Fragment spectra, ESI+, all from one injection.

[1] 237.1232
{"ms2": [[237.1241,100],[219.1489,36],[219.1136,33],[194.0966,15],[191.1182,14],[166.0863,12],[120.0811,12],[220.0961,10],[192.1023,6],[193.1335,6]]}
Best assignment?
The ion is C12H17N2O3+. Retention time: 2.5 min.
Peak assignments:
  m/z 237.1241 C12H17N2O3+ (precursor)
  m/z 219.1136 C12H15N2O2+ (H2O lost)
  m/z 193.1335 C11H17N2O+ (CO2 lost)
  m/z 192.1023 C11H14NO2+ (CH3NO lost)
  m/z 191.1182 C11H15N2O+ (CH2O2 lost)
  m/z 166.0863 C9H12NO2+ (C3H5NO lost)
  m/z 120.0811 C8H10N+

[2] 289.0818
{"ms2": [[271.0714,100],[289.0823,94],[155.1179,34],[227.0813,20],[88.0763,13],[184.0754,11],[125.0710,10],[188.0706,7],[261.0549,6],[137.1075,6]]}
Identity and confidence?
Precursor loses H2O to 271.0714. Fragments with one fitting formula: 125.0710 C6H9N2O+, 88.0763 C4H10NO+. Retention time: 2.5 min.

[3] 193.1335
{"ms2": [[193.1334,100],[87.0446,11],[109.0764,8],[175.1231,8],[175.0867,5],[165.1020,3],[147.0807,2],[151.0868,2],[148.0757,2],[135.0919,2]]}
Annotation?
The ion is C11H17N2O+. Retention time: 2.6 min.
Peak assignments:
  m/z 193.1334 C11H17N2O+ (precursor)
  m/z 175.1231 C11H15N2+ (H2O lost)
  m/z 165.1020 C9H13N2O+ (C2H4 lost)
  m/z 151.0868 C8H11N2O+ (C3H6 lost)
  m/z 148.0757 C9H10NO+ (C2H7N lost)
  m/z 147.0807 C10H11O+ (CH6N2 lost)
  m/z 135.0919 C8H11N2+ (C3H6O lost)
  m/z 109.0764 C6H9N2+ (C5H8O lost)

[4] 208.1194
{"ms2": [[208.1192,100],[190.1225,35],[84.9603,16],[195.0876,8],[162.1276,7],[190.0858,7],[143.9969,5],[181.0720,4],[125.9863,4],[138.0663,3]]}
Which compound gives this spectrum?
Ion formula probably C9H14N5O+. This spectrum alone may not be enough to confirm it. Retention time: 2.8 min.

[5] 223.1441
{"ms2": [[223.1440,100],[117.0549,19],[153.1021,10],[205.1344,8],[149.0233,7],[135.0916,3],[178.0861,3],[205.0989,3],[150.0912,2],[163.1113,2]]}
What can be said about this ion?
Ion formula probably C12H19N2O2+. Retention time: 2.8 min.
Peak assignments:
  m/z 223.1440 C12H19N2O2+ (precursor)
  m/z 205.1344 C12H17N2O+ (H2O lost)
  m/z 178.0861 C10H12NO2+ (C2H7N lost)
  m/z 163.1113 C11H15O+ (CH4N2O lost)
  m/z 153.1021 C8H13N2O+ (C4H6O lost)
  m/z 150.0912 C9H12NO+ (C3H7NO lost)
  m/z 135.0916 C8H11N2+ (C4H8O2 lost)

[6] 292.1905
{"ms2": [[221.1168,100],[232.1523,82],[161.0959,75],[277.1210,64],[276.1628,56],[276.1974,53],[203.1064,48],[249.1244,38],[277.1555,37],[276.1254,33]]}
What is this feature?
Ion C17H26NO3+, likely [M+H]+ of C17H25NO3; structure open. Retention time: 2.9 min.
Peak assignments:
  m/z 221.1168 C13H17O3+ (C4H9N lost)
  m/z 203.1064 C13H15O2+ (C4H11NO lost)
  m/z 161.0959 C11H13O+

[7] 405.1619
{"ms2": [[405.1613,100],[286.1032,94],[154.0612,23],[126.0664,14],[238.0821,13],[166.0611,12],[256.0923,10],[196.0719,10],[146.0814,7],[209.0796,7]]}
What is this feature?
Fragments with one fitting formula: 166.0611 C7H8N3O2+, 154.0612 C6H8N3O2+, 146.0814 C6H12NO3+, 126.0664 C5H8N3O+. Retention time: 3.0 min.

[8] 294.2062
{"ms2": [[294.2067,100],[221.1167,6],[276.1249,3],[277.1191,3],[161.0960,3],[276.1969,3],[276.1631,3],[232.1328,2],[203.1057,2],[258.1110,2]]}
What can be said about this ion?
Ion C17H28NO3+, likely [M+H]+ of C17H27NO3; structure open. Retention time: 3.0 min.
Peak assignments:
  m/z 294.2067 C17H28NO3+ (precursor)
  m/z 276.1969 C17H26NO2+ (H2O lost)
  m/z 232.1328 C14H18NO2+ (C3H10O lost)
  m/z 221.1167 C13H17O3+ (C4H11N lost)
  m/z 161.0960 C11H13O+

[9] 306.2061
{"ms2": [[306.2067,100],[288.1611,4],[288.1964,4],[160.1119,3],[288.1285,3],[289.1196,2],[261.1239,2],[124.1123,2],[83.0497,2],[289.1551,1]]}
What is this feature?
Ion C18H28NO3+, likely [M+H]+ of C18H27NO3; structure open. Retention time: 3.0 min.
Peak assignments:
  m/z 306.2067 C18H28NO3+ (precursor)
  m/z 288.1964 C18H26NO2+ (H2O lost)
  m/z 160.1119 C11H14N+
  m/z 124.1123 C8H14N+
  m/z 83.0497 C5H7O+

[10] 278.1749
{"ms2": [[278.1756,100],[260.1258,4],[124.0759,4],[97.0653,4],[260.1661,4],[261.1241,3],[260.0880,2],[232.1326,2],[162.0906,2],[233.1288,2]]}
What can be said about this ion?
The ion is C16H24NO3+. Retention time: 3.1 min.
Peak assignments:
  m/z 278.1756 C16H24NO3+ (precursor)
  m/z 124.0759 C7H10NO+
  m/z 97.0653 C6H9O+

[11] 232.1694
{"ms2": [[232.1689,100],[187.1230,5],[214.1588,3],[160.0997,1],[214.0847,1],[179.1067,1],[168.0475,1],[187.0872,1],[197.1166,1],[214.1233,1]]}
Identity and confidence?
Ion formula probably C15H22NO+. This spectrum alone may not be enough to confirm it. Retention time: 3.1 min.

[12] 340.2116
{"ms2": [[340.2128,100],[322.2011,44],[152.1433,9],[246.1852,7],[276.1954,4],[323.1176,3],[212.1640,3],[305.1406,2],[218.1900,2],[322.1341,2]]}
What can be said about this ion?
Ion C18H30NO5+, likely [M+H]+ of C18H29NO5; structure open. Retention time: 3.1 min.
Peak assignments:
  m/z 340.2128 C18H30NO5+ (precursor)
  m/z 322.2011 C18H28NO4+ (H2O lost)
  m/z 276.1954 C17H26NO2+ (CH2O2 + H2O lost)
  m/z 246.1852 C16H24NO+ (C2H6O4 lost)
  m/z 218.1900 C15H24N+
  m/z 212.1640 C12H22NO2+
  m/z 152.1433 C10H18N+

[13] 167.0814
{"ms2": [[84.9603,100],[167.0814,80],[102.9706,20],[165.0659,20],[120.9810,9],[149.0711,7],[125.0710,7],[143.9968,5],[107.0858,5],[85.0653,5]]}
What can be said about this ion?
Ion formula probably C8H11N2O2+. This spectrum alone may not be enough to confirm it. Much of the strong signal is not assigned to this ion. Retention time: 3.2 min.

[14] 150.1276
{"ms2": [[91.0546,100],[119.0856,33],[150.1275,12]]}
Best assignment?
The ion is C10H16N+. Class: Benzene and substituted derivatives. Retention time: 3.2 min.
Peak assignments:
  m/z 150.1275 C10H16N+ (precursor)
  m/z 119.0856 C9H11+ (CH5N lost)
  m/z 91.0546 C7H7+ (C3H9N lost)

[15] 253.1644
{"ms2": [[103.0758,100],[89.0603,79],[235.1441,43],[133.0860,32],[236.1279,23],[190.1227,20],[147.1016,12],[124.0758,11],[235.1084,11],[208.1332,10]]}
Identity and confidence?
Fragments with one fitting formula: 147.1016 C7H15O3+, 124.0758 C7H10NO+, 103.0758 C5H11O2+, 89.0603 C4H9O2+. Often a marker: 89.0603 (polyethylene glycol unit); isomers are possible. Retention time: 3.3 min.

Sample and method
Source given for the study: environmental samples
Instrument: Q Exactive
Time: 20 h
Setting: coastal seawater pier
Treatment: xenobiotic mix spike
Storage ph: 7
Dose: 10 ng
Material: seawater extracted on PPL resin
Title: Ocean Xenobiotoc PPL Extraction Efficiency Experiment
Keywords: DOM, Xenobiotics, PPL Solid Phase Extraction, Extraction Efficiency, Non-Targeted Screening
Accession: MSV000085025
